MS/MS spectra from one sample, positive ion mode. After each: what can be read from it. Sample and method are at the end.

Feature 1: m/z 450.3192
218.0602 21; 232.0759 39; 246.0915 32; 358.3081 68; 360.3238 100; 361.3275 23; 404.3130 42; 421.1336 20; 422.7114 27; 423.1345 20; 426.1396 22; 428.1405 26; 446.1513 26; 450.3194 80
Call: Composition C24H45NNaO5+; not identified further. This ion alone may not settle the call. Elutes at 5.1 min.

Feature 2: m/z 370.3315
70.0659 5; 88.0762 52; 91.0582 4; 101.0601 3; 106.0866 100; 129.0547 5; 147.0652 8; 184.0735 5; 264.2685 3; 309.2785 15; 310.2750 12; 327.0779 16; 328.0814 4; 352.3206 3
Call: Probably FA 18:1 amide of diethanolamine, C22H43NO3, as [M+H]+. Confidence 0.83. Elutes at 5.4 min.
Annotated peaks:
  310.2750 C19H36NO2+ (loss of C3H8O)
  309.2785 C20H37O2+ (loss of C2H7NO)
  129.0547 C6H9O3+
  106.0866 C4H12NO2+
  88.0762 C4H10NO+
  70.0659 C4H8N+

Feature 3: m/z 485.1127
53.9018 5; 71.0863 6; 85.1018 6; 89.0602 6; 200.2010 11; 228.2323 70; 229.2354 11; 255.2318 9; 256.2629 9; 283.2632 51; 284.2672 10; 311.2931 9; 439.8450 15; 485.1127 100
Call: Composition C23H21F3N2NaO3S+; not identified further. This ion alone may not settle the call. Much of the strong signal is not assigned to this ion. Elutes at 5.3 min.

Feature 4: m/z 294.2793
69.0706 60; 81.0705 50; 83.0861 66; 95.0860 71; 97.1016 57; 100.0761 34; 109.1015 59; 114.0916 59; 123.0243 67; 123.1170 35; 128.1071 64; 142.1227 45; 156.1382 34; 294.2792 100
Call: A weak lead: FA 18:2 amide of methylamine, C19H35NO, [M+H]+. Confidence 0.69. Elutes at 5.3 min.
Annotated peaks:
  294.2792 C19H36NO+ (precursor)
  156.1382 C9H18NO+
  142.1227 C8H16NO+
  128.1071 C7H14NO+
  123.1170 C9H15+
  114.0916 C6H12NO+
  109.1015 C8H13+
  100.0761 C5H10NO+
  97.1016 C7H13+
  95.0860 C7H11+
  83.0861 C6H11+
  81.0705 C6H9+
  69.0706 C5H9+

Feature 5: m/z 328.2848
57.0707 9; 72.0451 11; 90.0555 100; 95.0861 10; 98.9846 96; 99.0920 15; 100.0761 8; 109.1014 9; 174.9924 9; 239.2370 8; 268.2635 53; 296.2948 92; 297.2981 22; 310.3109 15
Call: Likely formula C19H37NO3 ([M+H]+, ion C19H38NO3+). Elutes at 5.3 min.

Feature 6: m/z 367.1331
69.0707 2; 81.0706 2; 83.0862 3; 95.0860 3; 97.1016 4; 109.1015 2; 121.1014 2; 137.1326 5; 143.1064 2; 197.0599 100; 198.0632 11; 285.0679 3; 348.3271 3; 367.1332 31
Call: Ion formula probably C25H19O3+. Class: Benzene and substituted derivatives. Confidence 0.69. Elutes at 5.1 min.
Annotated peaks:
  367.1332 C25H19O3+ (precursor)
  197.0599 C13H9O2+
Structure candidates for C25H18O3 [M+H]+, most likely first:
  bis(4-phenoxyphenyl)methanone, O=C(c1ccc(Oc2ccccc2)cc1)c1ccc(Oc2ccccc2)cc1: 0.28
  bis[4-(4-hydroxyphenyl)phenyl]methanone, O=C(c1ccc(-c2ccc(O)cc2)cc1)c1ccc(-c2ccc(O)cc2)cc1: 0.15
  bis(4-hydroxy-3-phenylphenyl)methanone, O=C(c1ccc(O)c(-c2ccccc2)c1)c1ccc(O)c(-c2ccccc2)c1: 0.07
  bis(4-hydroxy-2-phenylphenyl)methanone, O=C(c1ccc(O)cc1-c1ccccc1)c1ccc(O)cc1-c1ccccc1: 0.05
  other: 0.45

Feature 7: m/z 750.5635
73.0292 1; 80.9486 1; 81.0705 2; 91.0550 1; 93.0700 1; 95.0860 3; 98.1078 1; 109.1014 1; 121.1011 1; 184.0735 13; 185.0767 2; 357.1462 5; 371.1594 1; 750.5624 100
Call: By mass alone: 121.1011 C9H13+, 109.1014 C8H13+, 95.0860 C7H11+, 93.0700 C7H9+, 91.0550 C7H7+, 81.0705 C6H9+, 73.0292 C3H5O2+. Elutes at 5.2 min.

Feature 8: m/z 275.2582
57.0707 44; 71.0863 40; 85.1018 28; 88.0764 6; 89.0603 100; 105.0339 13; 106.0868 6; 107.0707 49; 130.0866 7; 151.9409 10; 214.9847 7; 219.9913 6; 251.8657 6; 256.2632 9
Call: Likely 2-(2-dodecoxyethoxy)ethanol, CCCCCCCCCCCCOCCOCCO or a close isomer (C16H34O3, [M+H]+). Class: Organooxygen compounds. Confidence 0.74. Elutes at 5.3 min.
Annotated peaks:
  107.0707 C4H11O3+
  85.1018 C6H13+
  71.0863 C5H11+
  57.0707 C4H9+
Structure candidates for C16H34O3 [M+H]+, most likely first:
  2-(2-dodecoxyethoxy)ethanol, CCCCCCCCCCCCOCCOCCO: 0.74
  other: 0.26

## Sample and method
Organism: Mus musculus
Mass spectrometer: Q Exactive Plus
Strain: Neuro-2a
Material: cells
Treatment: acetamiprid
Title: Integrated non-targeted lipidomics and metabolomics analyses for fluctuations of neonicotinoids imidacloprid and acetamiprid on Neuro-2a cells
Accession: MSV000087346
